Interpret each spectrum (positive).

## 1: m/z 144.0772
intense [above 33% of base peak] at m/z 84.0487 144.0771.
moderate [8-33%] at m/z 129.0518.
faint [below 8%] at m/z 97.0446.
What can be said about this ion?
Tentative composition C5H10N3O2+. Much of the strong signal is not assigned to this ion. Retention time: 0.3 min.

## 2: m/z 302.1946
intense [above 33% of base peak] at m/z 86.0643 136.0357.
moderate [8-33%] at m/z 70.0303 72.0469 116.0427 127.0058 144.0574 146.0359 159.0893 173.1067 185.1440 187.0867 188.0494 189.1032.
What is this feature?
Formula: undetermined. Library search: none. Retention time: 0.9 min.

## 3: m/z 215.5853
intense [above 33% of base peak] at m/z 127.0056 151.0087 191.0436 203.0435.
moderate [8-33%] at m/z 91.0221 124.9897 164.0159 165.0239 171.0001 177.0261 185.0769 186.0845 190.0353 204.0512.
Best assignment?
Formula: undetermined. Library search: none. Retention time: 2.0 min.

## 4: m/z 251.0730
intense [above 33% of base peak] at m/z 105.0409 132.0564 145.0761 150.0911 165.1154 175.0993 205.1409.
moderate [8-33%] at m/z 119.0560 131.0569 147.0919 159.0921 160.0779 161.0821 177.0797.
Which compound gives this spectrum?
Formula: undetermined. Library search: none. Retention time: 2.9 min.

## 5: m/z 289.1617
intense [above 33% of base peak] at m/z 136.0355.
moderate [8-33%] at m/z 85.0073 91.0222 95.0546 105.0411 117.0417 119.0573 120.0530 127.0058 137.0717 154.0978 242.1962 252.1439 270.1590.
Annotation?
Formula: undetermined. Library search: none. Retention time: 3.0 min.

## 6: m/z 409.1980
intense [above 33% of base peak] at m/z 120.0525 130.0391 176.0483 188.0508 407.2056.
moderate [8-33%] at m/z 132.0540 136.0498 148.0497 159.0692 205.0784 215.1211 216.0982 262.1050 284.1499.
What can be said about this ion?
Small ions: 130.0391 C7H4N3+. Formula: undetermined. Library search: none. Retention time: 3.1 min.

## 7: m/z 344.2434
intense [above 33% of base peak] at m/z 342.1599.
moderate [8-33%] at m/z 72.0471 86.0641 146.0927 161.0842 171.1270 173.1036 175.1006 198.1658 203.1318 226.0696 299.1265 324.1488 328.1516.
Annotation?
Formula: undetermined. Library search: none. Retention time: 3.1 min.

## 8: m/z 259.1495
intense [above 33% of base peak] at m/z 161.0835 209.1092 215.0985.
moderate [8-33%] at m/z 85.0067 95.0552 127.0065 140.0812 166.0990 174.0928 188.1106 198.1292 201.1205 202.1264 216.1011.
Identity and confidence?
Small ions: 140.0812 C6H10N3O+. Formula: undetermined. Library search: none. Retention time: 3.1 min.

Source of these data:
Organism: Clitocybe salmonilamella
Acquired on: impact HD
Setting: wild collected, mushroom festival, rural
Material: mushroom fruiting body tissue
Extract: methanol
Title: Mount Pisgah Mushrooms 2019 Samples
